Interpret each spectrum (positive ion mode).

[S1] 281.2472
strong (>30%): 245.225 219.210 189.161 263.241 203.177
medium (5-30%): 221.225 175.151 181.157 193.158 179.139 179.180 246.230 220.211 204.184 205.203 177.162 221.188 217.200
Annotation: Composition C18H33O2+; not identified further. This scan alone may not settle the call. Observed at 487 s.

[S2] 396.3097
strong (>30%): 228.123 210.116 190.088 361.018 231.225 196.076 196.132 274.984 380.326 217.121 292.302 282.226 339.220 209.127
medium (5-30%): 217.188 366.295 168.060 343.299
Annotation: Tentative composition C23H42NO4+. Observed at 502 s.

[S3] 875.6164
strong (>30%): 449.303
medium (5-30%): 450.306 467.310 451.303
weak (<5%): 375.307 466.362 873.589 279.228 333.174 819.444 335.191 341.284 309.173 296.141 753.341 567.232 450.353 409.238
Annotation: Tentative composition C56H84NaO6+. This scan alone may not settle the call. Confidence 0.81. Observed at 526 s.
Annotated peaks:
- 451.303: C24H44NaO6+

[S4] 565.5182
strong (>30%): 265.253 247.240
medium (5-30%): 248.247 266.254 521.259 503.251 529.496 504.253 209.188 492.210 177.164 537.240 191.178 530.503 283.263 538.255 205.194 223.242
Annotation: Composition C36H69O4+; not identified further. This scan alone may not settle the call. Observed at 514 s.

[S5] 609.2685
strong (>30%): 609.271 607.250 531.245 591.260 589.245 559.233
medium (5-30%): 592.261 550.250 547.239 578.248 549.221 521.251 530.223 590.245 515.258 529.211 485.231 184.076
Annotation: Tentative composition C34H41O10+. Observed at 492 s.

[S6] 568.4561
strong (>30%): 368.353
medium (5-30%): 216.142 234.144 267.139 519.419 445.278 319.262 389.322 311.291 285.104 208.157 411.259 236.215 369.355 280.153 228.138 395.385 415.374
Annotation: Tentative composition C33H62NO6+. This scan alone may not settle the call. Confidence 0.81. Observed at 496 s.
Annotated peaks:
- 228.138: C15H18NO+
- 280.153: C15H22NO4+
- 319.262: C21H35O2+
- 368.353: C23H46NO2+

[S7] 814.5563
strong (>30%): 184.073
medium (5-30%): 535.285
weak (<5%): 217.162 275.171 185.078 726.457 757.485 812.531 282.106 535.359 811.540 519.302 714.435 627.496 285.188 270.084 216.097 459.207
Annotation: Tentative composition C44H81NO10P+. Class: Glycerophospholipids. Confidence 0.60. Observed at 521 s.
Annotated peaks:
- 184.073: C5H15NO4P+

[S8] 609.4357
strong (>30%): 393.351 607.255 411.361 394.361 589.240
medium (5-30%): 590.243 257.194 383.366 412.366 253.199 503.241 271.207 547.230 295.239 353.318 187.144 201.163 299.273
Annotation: Tentative composition C35H61O8+. Some main peaks are unassigned, so the spectrum may be mixed. Observed at 495 s.

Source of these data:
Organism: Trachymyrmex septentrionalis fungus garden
Acquired on: maXis
Material: fungus garden
Method: C18 reversed phase, ESI, maXis Q-TOF
Extract: dichloromethane/methanol
Title: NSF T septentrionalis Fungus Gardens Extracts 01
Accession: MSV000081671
